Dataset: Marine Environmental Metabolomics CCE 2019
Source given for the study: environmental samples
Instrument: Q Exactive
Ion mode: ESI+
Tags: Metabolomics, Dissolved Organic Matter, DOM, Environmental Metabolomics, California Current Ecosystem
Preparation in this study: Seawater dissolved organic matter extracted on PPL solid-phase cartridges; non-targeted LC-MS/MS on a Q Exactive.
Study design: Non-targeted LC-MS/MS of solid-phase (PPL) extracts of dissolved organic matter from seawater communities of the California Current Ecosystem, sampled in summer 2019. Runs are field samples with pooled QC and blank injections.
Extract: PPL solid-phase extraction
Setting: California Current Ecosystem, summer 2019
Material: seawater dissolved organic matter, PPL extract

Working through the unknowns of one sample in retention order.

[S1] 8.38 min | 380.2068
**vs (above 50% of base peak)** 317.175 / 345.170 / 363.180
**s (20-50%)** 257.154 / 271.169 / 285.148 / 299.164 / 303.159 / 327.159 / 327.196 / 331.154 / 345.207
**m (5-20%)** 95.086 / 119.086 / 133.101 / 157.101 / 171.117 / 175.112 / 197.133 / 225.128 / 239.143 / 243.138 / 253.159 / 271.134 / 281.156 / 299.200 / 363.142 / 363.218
Ion C20H30NO6+, likely [M+NH4]+ of C20H26O6; structure open.

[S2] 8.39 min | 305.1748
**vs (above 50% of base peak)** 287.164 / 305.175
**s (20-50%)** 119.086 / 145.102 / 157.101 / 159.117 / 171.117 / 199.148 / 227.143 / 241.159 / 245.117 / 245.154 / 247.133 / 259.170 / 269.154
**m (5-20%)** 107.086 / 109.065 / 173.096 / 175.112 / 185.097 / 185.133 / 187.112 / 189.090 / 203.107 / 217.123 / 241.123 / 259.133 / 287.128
Composition C18H25O4+; not identified further. Confidence 1.00.
Fragment ions: 107.086 = C8H11+; 109.065 = C7H9O+; 119.086 = C9H11+; 159.117 = C12H15+; 171.117 = C13H15+; 175.112 = C12H15O+; 185.097 = C13H13O+; 185.133 = C14H17+; 187.112 = C13H15O+; 199.148 = C15H19+; 203.107 = C13H15O2+; 217.123 = C14H17O2+ (C4H8O2 lost); 241.123 = C16H17O2+ (C2H8O2 lost); 245.154 = C16H21O2+ (C2H4O2 lost); 259.170 = C17H23O2+ (CH2O2 lost); 269.154 = C18H21O2+ (2 H2O lost); 305.175 = C18H25O4+ precursor

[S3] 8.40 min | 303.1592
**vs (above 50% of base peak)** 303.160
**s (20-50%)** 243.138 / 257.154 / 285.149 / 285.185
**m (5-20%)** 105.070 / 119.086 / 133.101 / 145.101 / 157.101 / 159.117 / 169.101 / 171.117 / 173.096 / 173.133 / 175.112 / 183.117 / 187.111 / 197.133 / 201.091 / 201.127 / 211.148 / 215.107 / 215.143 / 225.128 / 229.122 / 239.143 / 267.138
Composition C18H23O4+; not identified further. Confidence 1.00.
Fragment ions: 105.070 = C8H9+; 119.086 = C9H11+; 133.101 = C10H13+; 159.117 = C12H15+; 171.117 = C13H15+; 173.133 = C13H17+; 175.112 = C12H15O+; 183.117 = C14H15+; 197.133 = C15H17+; 201.091 = C13H13O2+; 201.127 = C14H17O+; 211.148 = C16H19+ (C2H4O4 lost); 215.107 = C14H15O2+ (C4H8O2 lost); 215.143 = C15H19O+ (C3H4O3 lost); 225.128 = C16H17O+ (C2H6O3 lost); 239.143 = C17H19O+ (CH2O2 + H2O lost); 267.138 = C18H19O2+ (2 H2O lost); 285.149 = C18H21O3+ (H2O lost); 303.160 = C18H23O4+ precursor

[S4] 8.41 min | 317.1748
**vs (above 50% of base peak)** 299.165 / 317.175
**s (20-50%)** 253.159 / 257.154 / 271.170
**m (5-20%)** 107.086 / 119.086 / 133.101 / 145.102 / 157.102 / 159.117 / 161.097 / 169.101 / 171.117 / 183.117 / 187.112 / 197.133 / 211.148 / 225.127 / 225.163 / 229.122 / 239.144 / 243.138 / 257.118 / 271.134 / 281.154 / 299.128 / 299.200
Ion C19H25O4+, likely [M+H]+ of C19H24O4; structure open. Confidence 0.75.
Fragment ions: 107.086 = C8H11+; 119.086 = C9H11+; 133.101 = C10H13+; 159.117 = C12H15+; 161.097 = C11H13O+; 169.101 = C13H13+; 171.117 = C13H15+; 183.117 = C14H15+; 187.112 = C13H15O+; 197.133 = C15H17+; 211.148 = C16H19+; 229.122 = C15H17O2+ (C4H8O2 lost); 239.144 = C17H19O+ (C2H6O3 lost); 243.138 = C16H19O2+ (C3H6O2 lost); 257.118 = C16H17O3+ (C3H8O lost); 271.134 = C17H19O3+ (C2H6O lost); 271.170 = C18H23O2+ (CH2O2 lost); 281.154 = C19H21O2+ (2 H2O lost); 299.165 = C19H23O3+ (H2O lost); 317.175 = C19H25O4+ precursor

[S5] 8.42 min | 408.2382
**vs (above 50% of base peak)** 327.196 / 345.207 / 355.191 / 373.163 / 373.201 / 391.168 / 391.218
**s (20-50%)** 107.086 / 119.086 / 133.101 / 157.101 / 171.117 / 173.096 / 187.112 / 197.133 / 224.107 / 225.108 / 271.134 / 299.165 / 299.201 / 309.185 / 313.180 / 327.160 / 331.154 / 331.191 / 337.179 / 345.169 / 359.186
Composition C22H34NO6+; not identified further. Confidence 1.00.
Fragment ions: 107.086 = C8H11+; 119.086 = C9H11+; 133.101 = C10H13+; 171.117 = C13H15+; 187.112 = C13H15O+; 197.133 = C15H17+; 224.107 = C15H14NO+; 299.165 = C19H23O3+; 309.185 = C21H25O2+ (CH9NO4 lost); 327.160 = C20H23O4+ (C2H11NO2 lost); 327.196 = C21H27O3+ (CH7NO3 lost); 331.191 = C20H27O4+ (C2H7NO2 lost); 345.207 = C21H29O4+ (CH5NO2 lost); 355.191 = C22H27O4+ (2 H2O + NH3 lost); 359.186 = C21H27O5+ (CH7NO lost)

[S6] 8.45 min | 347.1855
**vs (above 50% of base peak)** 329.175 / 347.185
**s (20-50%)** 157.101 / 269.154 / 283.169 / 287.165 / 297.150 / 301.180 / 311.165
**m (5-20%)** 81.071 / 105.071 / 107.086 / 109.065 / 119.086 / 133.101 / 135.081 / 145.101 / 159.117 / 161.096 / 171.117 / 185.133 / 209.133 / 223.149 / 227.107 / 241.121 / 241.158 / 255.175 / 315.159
Composition C20H27O5+; not identified further. Confidence 1.00.
Candidates for C20H28O6 [M+H-H2O]+, with the chance of each: Amarolide, CC1CC(O)C(=O)C2(C)C1CC1OC(=O)CC3C(C)C(=O)C(O)C2C13C (13%); something else (87%)
Fragment ions: 81.071 = C6H9+; 105.071 = C8H9+; 107.086 = C8H11+; 109.065 = C7H9O+; 119.086 = C9H11+; 133.101 = C10H13+; 135.081 = C9H11O+; 159.117 = C12H15+; 161.096 = C11H13O+; 171.117 = C13H15+; 185.133 = C14H17+; 209.133 = C16H17+; 223.149 = C17H19+; 227.107 = C15H15O2+; 255.175 = C18H23O+ (C2H4O4 lost); 269.154 = C18H21O2+ (C2H6O3 lost); 287.165 = C18H23O3+ (C2H4O2 lost); 297.150 = C19H21O3+ (CH6O2 lost); 301.180 = C19H25O3+ (CH2O2 lost); 311.165 = C20H23O3+ (2 H2O lost); 347.185 = C20H27O5+ precursor

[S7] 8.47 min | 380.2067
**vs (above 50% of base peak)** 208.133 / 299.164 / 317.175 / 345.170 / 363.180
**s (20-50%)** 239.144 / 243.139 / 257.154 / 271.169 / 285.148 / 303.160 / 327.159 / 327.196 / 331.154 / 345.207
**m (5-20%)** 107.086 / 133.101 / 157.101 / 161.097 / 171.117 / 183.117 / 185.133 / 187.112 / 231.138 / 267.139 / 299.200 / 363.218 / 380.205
Composition C20H30NO6+; not identified further. Confidence 1.00.
Fragment ions: 107.086 = C8H11+; 133.101 = C10H13+; 161.097 = C11H13O+; 171.117 = C13H15+; 183.117 = C14H15+; 185.133 = C14H17+; 187.112 = C13H15O+; 208.133 = C12H18NO2+; 231.138 = C15H19O2+; 239.144 = C17H19O+; 243.139 = C16H19O2+; 267.139 = C18H19O2+; 271.169 = C18H23O2+; 299.164 = C19H23O3+ (CH7NO3 lost); 303.160 = C18H23O4+ (C2H7NO2 lost); 331.154 = C19H23O5+ (CH7NO lost); 380.205 = C20H30NO6+ precursor

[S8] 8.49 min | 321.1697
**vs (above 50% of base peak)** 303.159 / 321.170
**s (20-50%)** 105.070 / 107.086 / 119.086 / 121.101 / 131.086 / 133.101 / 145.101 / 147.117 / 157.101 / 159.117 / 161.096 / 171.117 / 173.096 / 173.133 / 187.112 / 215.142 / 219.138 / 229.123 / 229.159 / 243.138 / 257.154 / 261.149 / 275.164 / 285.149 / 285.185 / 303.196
Ion C18H25O5+, likely [M+H]+ of C18H24O5; structure open. Confidence 0.89.
Fragment ions: 105.070 = C8H9+; 107.086 = C8H11+; 119.086 = C9H11+; 121.101 = C9H13+; 131.086 = C10H11+; 133.101 = C10H13+; 147.117 = C11H15+; 159.117 = C12H15+; 161.096 = C11H13O+; 171.117 = C13H15+; 173.133 = C13H17+; 187.112 = C13H15O+; 219.138 = C14H19O2+; 229.123 = C15H17O2+ (C3H8O3 lost); 257.154 = C17H21O2+ (CH2O2 + H2O lost); 261.149 = C16H21O3+ (C2H4O2 lost); 275.164 = C17H23O3+ (CH2O2 lost); 285.149 = C18H21O3+ (2 H2O lost); 321.170 = C18H25O5+ precursor

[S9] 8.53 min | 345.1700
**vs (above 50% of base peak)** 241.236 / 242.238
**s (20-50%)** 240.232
Composition C20H25O5+; not identified further. This scan alone may not settle the call. Some main peaks are unassigned, so the spectrum may be mixed.

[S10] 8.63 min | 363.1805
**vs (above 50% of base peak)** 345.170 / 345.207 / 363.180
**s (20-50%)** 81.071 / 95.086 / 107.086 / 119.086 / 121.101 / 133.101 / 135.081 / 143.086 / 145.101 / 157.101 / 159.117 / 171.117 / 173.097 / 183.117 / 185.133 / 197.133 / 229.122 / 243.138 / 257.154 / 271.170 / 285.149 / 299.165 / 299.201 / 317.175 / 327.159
Ion C20H27O6+, likely [M+H]+ of C20H26O6; structure open. Confidence 0.84.
Fragment ions: 81.071 = C6H9+; 95.086 = C7H11+; 107.086 = C8H11+; 119.086 = C9H11+; 121.101 = C9H13+; 133.101 = C10H13+; 135.081 = C9H11O+; 143.086 = C11H11+; 159.117 = C12H15+; 171.117 = C13H15+; 183.117 = C14H15+; 185.133 = C14H17+; 197.133 = C15H17+; 229.122 = C15H17O2+; 243.138 = C16H19O2+; 257.154 = C17H21O2+; 271.170 = C18H23O2+ (C2H4O4 lost); 285.149 = C18H21O3+ (C2H6O3 lost); 299.165 = C19H23O3+ (CH2O2 + H2O lost); 317.175 = C19H25O4+ (CH2O2 lost); 345.170 = C20H25O5+ (H2O lost); 363.180 = C20H27O6+ precursor

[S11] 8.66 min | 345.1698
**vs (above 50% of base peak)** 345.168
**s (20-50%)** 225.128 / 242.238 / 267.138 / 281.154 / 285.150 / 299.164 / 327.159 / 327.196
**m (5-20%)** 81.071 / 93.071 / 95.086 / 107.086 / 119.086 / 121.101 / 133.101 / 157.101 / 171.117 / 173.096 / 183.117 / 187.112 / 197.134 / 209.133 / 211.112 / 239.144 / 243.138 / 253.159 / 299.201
Neutral losses: CH2O2 to 299.164, C2H4O2 to 285.150, CH2O2 + H2O to 281.154, C6H10O5 to 183.117. Small ions: 171.117 C13H15+, 133.101 C10H13+, 121.101 C9H13+, 119.086 C9H11+, 107.086 C8H11+, 95.086 C7H11+, 93.071 C7H9+, 81.071 C6H9+.

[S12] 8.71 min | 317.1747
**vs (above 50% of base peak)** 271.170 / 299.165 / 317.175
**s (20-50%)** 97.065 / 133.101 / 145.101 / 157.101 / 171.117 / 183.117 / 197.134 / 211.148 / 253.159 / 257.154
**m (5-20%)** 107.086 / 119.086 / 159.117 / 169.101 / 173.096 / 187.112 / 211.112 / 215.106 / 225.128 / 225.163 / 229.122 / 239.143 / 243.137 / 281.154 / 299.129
Ion C19H25O4+, likely [M+H]+ of C19H24O4; structure open. Confidence 0.74.
Fragment ions: 97.065 = C6H9O+; 107.086 = C8H11+; 119.086 = C9H11+; 133.101 = C10H13+; 159.117 = C12H15+; 169.101 = C13H13+; 171.117 = C13H15+; 183.117 = C14H15+; 187.112 = C13H15O+; 197.134 = C15H17+; 211.112 = C15H15O+; 211.148 = C16H19+; 225.128 = C16H17O+ (C3H8O3 lost); 229.122 = C15H17O2+ (C4H8O2 lost); 253.159 = C18H21O+ (CH2O2 + H2O lost); 257.154 = C17H21O2+ (C2H4O2 lost); 271.170 = C18H23O2+ (CH2O2 lost); 281.154 = C19H21O2+ (2 H2O lost); 299.165 = C19H23O3+ (H2O lost); 317.175 = C19H25O4+ precursor

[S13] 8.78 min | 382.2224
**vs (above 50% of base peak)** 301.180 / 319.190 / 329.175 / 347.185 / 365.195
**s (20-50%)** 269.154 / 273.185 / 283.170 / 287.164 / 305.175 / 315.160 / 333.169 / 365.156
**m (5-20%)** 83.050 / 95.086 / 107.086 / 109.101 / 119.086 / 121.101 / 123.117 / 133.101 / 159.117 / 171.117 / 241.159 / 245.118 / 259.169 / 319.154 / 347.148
Ion C20H32NO6+, likely [M+NH4]+ of C20H28O6; structure open.

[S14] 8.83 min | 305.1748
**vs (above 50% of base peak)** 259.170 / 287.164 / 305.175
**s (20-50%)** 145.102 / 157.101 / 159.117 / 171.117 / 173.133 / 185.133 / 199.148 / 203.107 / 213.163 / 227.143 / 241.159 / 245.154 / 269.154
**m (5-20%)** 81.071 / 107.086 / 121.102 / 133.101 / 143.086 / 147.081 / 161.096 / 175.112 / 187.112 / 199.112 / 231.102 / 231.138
Composition C18H25O4+; not identified further. Confidence 1.00.
Fragment ions: 81.071 = C6H9+; 107.086 = C8H11+; 121.102 = C9H13+; 133.101 = C10H13+; 143.086 = C11H11+; 147.081 = C10H11O+; 159.117 = C12H15+; 161.096 = C11H13O+; 171.117 = C13H15+; 173.133 = C13H17+; 175.112 = C12H15O+; 185.133 = C14H17+; 187.112 = C13H15O+; 199.112 = C14H15O+; 199.148 = C15H19+; 203.107 = C13H15O2+; 227.143 = C16H19O+ (C2H6O3 lost); 231.102 = C14H15O3+ (C4H10O lost); 241.159 = C17H21O+ (CH2O2 + H2O lost); 245.154 = C16H21O2+ (C2H4O2 lost); 259.170 = C17H23O2+ (CH2O2 lost); 269.154 = C18H21O2+ (2 H2O lost); 305.175 = C18H25O4+ precursor

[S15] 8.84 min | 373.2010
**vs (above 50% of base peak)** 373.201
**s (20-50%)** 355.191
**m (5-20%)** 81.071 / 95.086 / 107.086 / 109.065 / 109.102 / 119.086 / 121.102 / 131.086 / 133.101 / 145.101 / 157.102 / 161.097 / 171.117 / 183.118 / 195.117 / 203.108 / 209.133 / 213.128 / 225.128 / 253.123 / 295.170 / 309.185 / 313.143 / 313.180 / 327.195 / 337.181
Composition C22H29O5+; not identified further. Confidence 1.00.
Fragment ions: 81.071 = C6H9+; 95.086 = C7H11+; 107.086 = C8H11+; 109.065 = C7H9O+; 109.102 = C8H13+; 119.086 = C9H11+; 121.102 = C9H13+; 131.086 = C10H11+; 133.101 = C10H13+; 161.097 = C11H13O+; 171.117 = C13H15+; 183.118 = C14H15+; 195.117 = C15H15+; 203.108 = C13H15O2+; 209.133 = C16H17+; 213.128 = C15H17O+; 225.128 = C16H17O+; 253.123 = C17H17O2+; 295.170 = C20H23O2+ (C2H6O3 lost); 313.180 = C20H25O3+ (C2H4O2 lost); 337.181 = C22H25O3+ (2 H2O lost); 373.201 = C22H29O5+ precursor

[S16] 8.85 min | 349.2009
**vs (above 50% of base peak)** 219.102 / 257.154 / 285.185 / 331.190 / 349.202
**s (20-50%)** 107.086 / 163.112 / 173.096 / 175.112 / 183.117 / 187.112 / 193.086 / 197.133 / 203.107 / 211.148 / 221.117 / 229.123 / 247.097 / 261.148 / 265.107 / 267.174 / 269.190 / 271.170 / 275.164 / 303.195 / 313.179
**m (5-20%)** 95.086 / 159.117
Ion C20H29O5+, likely [M+H]+ of C20H28O5; structure open. Confidence 0.88.
Fragment ions: 95.086 = C7H11+; 107.086 = C8H11+; 159.117 = C12H15+; 163.112 = C11H15O+; 175.112 = C12H15O+; 183.117 = C14H15+; 187.112 = C13H15O+; 193.086 = C11H13O3+; 197.133 = C15H17+; 203.107 = C13H15O2+; 211.148 = C16H19+; 219.102 = C13H15O3+; 229.123 = C15H17O2+; 247.097 = C14H15O4+; 257.154 = C17H21O2+ (C3H8O3 lost); 269.190 = C19H25O+ (CH4O4 lost); 271.170 = C18H23O2+ (C2H6O3 lost); 275.164 = C17H23O3+ (C3H6O2 lost); 349.202 = C20H29O5+ precursor

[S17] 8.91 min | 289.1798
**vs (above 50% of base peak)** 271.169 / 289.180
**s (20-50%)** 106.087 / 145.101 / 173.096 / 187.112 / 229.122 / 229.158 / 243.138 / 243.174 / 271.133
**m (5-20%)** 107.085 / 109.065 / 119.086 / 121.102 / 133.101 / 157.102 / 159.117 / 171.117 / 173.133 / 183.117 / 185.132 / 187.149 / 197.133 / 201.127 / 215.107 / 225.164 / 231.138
Composition C18H25O3+; not identified further. Confidence 0.98.
Fragment ions: 107.085 = C8H11+; 109.065 = C7H9O+; 119.086 = C9H11+; 121.102 = C9H13+; 133.101 = C10H13+; 159.117 = C12H15+; 171.117 = C13H15+; 173.133 = C13H17+; 183.117 = C14H15+; 185.132 = C14H17+; 187.112 = C13H15O+; 187.149 = C14H19+; 197.133 = C15H17+ (C3H8O3 lost); 201.127 = C14H17O+ (C4H8O2 lost); 215.107 = C14H15O2+ (C4H10O lost); 225.164 = C17H21+ (CH2O2 + H2O lost); 231.138 = C15H19O2+ (C3H6O lost); 243.138 = C16H19O2+ (C2H6O lost); 243.174 = C17H23O+ (CH2O2 lost); 289.180 = C18H25O3+ precursor

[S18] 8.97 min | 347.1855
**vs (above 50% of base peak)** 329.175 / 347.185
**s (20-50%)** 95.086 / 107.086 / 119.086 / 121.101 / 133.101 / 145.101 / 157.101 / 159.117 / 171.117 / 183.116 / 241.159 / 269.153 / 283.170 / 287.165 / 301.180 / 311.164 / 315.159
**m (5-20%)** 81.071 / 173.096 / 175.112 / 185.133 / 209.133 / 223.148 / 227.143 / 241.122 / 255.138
Composition C20H27O5+; not identified further. Confidence 1.00.
Fragment ions: 81.071 = C6H9+; 95.086 = C7H11+; 107.086 = C8H11+; 119.086 = C9H11+; 121.101 = C9H13+; 133.101 = C10H13+; 159.117 = C12H15+; 171.117 = C13H15+; 175.112 = C12H15O+; 185.133 = C14H17+; 209.133 = C16H17+; 223.148 = C17H19+; 227.143 = C16H19O+; 241.159 = C17H21O+; 255.138 = C17H19O2+ (C3H8O3 lost); 283.170 = C19H23O2+ (CH2O2 + H2O lost); 287.165 = C18H23O3+ (C2H4O2 lost); 301.180 = C19H25O3+ (CH2O2 lost); 347.185 = C20H27O5+ precursor

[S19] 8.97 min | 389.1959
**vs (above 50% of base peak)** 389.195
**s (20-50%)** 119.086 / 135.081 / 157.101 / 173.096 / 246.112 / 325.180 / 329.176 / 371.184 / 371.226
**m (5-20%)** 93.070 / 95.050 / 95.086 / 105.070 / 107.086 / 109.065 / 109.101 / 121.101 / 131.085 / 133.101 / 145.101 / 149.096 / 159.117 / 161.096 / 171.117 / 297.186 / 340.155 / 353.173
Ion C22H29O6+, likely [M+H]+ of C22H28O6; structure open. Confidence 0.77.
Fragment ions: 93.070 = C7H9+; 95.050 = C6H7O+; 95.086 = C7H11+; 105.070 = C8H9+; 107.086 = C8H11+; 109.065 = C7H9O+; 109.101 = C8H13+; 119.086 = C9H11+; 121.101 = C9H13+; 131.085 = C10H11+; 133.101 = C10H13+; 135.081 = C9H11O+; 149.096 = C10H13O+; 159.117 = C12H15+; 161.096 = C11H13O+; 171.117 = C13H15+; 297.186 = C20H25O2+ (C2H4O4 lost); 329.176 = C20H25O4+ (C2H4O2 lost); 389.195 = C22H29O6+ precursor
